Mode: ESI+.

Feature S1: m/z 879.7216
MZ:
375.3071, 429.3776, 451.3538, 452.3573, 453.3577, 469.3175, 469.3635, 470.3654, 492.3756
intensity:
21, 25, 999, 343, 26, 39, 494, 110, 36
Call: Main product ions: 469.3635 C29H50NaO3+, 451.3538 C29H48NaO2+. Ion formula probably C58H96NaO4+. Likely class: Steroids and steroid derivatives. (p = 0.88). Elutes at 8.6 min.

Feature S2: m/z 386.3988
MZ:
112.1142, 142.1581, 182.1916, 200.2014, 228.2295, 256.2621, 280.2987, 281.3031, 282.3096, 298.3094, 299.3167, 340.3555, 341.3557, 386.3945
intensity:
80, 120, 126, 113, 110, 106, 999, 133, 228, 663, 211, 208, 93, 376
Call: Fragment formulas: 298.3094 C19H40NO+, 200.2014 C12H26NO+, 182.1916 C12H24N+. Ion formula probably C24H52NO2+. Elutes at 9.0 min.

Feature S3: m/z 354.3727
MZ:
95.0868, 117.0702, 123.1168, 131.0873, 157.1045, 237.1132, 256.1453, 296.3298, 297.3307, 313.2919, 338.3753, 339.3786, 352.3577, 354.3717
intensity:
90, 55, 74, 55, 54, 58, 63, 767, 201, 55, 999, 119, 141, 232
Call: By mass alone: 123.1168 C9H15+, 117.0702 C9H9+. Elutes at 7.1 min.

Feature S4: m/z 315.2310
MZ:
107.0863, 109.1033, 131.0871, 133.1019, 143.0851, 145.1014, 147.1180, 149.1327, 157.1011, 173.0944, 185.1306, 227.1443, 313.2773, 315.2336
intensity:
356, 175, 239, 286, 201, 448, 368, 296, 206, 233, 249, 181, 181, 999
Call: Assigned ions: 147.1180 C11H15+, 145.1014 C11H13+. Composition C21H31O2+; not identified further. Elutes at 7.3 min.

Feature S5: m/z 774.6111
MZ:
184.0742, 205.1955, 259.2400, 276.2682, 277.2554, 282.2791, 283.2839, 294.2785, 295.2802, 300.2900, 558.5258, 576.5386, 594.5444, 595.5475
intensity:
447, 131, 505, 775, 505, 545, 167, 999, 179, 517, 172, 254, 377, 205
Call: No confident match or formula. Elutes at 8.6 min.

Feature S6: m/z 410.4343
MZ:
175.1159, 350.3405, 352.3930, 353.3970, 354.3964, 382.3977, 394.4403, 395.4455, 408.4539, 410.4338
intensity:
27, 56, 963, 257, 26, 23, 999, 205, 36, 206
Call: Ion formula probably C27H56NO+. Elutes at 8.6 min.

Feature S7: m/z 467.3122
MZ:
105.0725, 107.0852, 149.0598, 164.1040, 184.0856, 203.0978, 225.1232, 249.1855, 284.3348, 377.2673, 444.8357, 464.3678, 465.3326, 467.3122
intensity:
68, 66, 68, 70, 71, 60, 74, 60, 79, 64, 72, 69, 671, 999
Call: By mass alone: 107.0852 C8H11+. Elutes at 6.9 min.

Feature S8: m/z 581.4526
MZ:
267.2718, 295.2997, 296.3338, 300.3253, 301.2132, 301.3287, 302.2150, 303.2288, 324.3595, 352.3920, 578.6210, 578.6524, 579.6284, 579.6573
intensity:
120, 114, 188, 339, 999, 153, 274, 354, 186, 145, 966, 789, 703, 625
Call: Main product ions: 303.2288 C18H32NaO2+, 301.2132 C18H30NaO2+, 295.2997 C20H39O+. Ion formula probably C36H62NaO4+. Some main peaks are unassigned, so the spectrum may be mixed. Elutes at 9.5 min.

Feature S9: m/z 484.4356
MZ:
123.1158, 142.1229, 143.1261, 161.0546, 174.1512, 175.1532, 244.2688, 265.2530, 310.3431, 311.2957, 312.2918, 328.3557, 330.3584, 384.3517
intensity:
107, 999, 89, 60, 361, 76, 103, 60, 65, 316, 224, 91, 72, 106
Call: Composition C29H58NO4+; not identified further. Likely class: Fatty Acyls. A better scan would help confirm this. (p = 0.92). Elutes at 9.2 min.

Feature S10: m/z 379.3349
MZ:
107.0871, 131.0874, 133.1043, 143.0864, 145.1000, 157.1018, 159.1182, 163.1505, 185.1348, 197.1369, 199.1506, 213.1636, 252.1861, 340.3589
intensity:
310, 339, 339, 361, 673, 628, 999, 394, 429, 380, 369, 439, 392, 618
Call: Composition C28H43+; not identified further. A better scan would help confirm this. Some main peaks are unassigned, so the spectrum may be mixed. Elutes at 9.2 min.

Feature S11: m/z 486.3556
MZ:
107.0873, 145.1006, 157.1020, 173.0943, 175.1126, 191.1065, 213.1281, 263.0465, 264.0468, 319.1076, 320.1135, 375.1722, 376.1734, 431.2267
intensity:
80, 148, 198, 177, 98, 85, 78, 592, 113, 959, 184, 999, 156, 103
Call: By mass alone: 157.1020 C12H13+, 145.1006 C11H13+. Elutes at 6.9 min.

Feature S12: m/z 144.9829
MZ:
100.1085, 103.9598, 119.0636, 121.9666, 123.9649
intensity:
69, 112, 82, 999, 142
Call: Reads as inorganic or metal-containing ion. (p = 0.80). Elutes at 12.2 min.

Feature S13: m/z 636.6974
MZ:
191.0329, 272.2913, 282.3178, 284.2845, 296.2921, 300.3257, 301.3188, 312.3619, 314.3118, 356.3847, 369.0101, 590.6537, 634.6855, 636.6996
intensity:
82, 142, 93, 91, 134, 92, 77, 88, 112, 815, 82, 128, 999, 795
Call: Ion formula probably C43H90NO+. A better scan would help confirm this. Elutes at 12.0 min.

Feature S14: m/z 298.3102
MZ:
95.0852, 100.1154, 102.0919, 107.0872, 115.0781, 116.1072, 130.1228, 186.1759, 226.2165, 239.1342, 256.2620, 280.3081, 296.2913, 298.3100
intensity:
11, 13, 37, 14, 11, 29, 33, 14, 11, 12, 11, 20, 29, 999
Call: Peaks explained: 130.1228 C7H16NO+, 102.0919 C5H12NO+. Composition C19H40NO+; not identified further. Elutes at 8.0 min.

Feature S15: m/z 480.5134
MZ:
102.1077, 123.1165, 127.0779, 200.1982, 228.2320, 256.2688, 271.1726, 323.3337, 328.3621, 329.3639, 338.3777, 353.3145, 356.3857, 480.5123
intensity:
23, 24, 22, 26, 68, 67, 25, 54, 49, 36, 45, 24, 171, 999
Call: Ion formula probably C32H66NO+. A better scan would help confirm this. Elutes at 11.5 min.

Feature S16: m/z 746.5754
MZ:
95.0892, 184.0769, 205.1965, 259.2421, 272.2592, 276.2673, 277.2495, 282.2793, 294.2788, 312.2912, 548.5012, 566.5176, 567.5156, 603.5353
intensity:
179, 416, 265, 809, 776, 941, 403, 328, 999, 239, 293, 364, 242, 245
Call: Unassigned. Elutes at 8.1 min.

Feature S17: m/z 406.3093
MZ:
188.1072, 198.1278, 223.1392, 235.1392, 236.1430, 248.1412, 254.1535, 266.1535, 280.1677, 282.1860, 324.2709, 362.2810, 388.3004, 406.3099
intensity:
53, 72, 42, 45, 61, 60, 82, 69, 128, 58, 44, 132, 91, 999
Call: Losses from the precursor: H2O to 388.3004. Elutes at 8.8 min.

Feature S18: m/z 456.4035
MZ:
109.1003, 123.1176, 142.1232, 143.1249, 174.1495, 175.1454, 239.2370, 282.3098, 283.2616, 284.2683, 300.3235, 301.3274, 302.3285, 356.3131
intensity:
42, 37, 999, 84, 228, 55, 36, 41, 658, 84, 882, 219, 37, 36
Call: Ion formula probably C27H54NO4+. A better scan would help confirm this. Elutes at 8.7 min.

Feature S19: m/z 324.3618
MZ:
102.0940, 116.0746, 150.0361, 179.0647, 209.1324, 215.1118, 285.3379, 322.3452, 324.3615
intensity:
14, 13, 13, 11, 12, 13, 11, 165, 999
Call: Ion formula probably C22H46N+. A better scan would help confirm this. Elutes at 7.3 min.

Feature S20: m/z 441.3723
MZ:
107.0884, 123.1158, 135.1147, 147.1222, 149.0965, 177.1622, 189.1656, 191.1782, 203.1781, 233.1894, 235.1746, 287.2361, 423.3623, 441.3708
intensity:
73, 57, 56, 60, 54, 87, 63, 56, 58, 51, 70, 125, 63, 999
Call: Main product ions: 423.3623 C30H47O+, 287.2361 C20H31O+, 149.0965 C10H13O+. Composition C30H49O2+; not identified further. Elutes at 8.2 min.

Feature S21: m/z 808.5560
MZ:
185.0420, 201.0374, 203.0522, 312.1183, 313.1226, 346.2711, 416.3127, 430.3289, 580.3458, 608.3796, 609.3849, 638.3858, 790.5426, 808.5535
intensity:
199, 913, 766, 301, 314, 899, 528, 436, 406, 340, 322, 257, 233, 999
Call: Fragment formulas: 346.2711 C20H37NNaO2+, 203.0522 C6H12NaO6+, 201.0374 C6H10NaO6+. Tentatively the lipid HexCer 37:3;O5 (C43H79NO11, [M+Na]+). (p = 0.80). Elutes at 8.2 min.

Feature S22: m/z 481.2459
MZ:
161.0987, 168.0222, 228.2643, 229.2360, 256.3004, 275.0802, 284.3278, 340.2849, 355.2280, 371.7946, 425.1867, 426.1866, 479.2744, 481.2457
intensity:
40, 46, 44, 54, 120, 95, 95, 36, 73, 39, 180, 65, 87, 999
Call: Losses from the precursor: C4H8 to 425.1867. Elutes at 7.9 min.

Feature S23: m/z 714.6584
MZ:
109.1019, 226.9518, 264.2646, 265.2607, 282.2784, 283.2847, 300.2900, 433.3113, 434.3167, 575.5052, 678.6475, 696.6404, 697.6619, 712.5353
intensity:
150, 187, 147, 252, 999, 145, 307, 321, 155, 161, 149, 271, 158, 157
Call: Composition C43H88NO6+; not identified further. A better scan would help confirm this. Elutes at 12.2 min.

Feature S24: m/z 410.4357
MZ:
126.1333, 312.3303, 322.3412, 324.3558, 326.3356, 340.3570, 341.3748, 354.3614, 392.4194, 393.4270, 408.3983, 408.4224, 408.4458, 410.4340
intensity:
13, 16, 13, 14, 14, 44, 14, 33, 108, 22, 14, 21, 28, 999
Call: Composition C27H56NO+; not identified further. A better scan would help confirm this. Elutes at 10.7 min.

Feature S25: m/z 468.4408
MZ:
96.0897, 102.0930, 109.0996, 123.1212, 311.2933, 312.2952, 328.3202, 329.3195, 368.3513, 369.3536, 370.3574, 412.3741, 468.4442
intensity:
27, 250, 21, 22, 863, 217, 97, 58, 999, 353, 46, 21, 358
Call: Fragments: 368.3513 C23H46NO2+, 328.3202 C20H42NO2+, 311.2933 C20H39O2+. Tentatively CCCCCCCCCCCCCCCCCC(=O)OCCN1C(C)(C)CC(O)CC1(C)C or a related isomer (C29H57NO3, [M+H]+). (p = 0.63). Elutes at 7.3 min.
Chance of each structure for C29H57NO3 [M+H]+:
- 63% CCCCCCCCCCCCCCCCCC(=O)OCCN1C(C)(C)CC(O)CC1(C)C
- 37% none of these

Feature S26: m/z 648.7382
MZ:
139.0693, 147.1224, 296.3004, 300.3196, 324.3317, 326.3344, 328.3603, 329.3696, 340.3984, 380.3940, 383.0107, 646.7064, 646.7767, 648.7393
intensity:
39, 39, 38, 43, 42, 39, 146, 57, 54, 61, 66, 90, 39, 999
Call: Ion formula probably C45H94N+. A better scan would help confirm this. Elutes at 11.6 min.

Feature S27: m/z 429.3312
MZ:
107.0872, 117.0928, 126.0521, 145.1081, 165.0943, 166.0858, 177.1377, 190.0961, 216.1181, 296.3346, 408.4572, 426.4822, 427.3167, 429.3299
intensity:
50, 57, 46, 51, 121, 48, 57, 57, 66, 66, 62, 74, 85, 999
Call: By mass alone: 145.1081 C5H13N4O+. Elutes at 9.1 min.

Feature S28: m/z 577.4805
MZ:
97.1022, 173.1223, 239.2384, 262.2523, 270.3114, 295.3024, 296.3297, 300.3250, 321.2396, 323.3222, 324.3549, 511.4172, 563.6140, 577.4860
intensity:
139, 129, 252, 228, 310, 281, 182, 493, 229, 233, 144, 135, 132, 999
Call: Ion formula probably C36H65O5+. A better scan would help confirm this. Elutes at 9.5 min.

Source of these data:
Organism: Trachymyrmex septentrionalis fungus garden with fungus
Acquired on: maXis
Strain: JKS1884
Method: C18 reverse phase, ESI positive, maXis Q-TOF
Material: fungus garden
Extract: dichloromethane-methanol 2:1
Study: 3D Trachymyrmex septentrionalis fungus garden colonized with JKS1884 - deconstruction
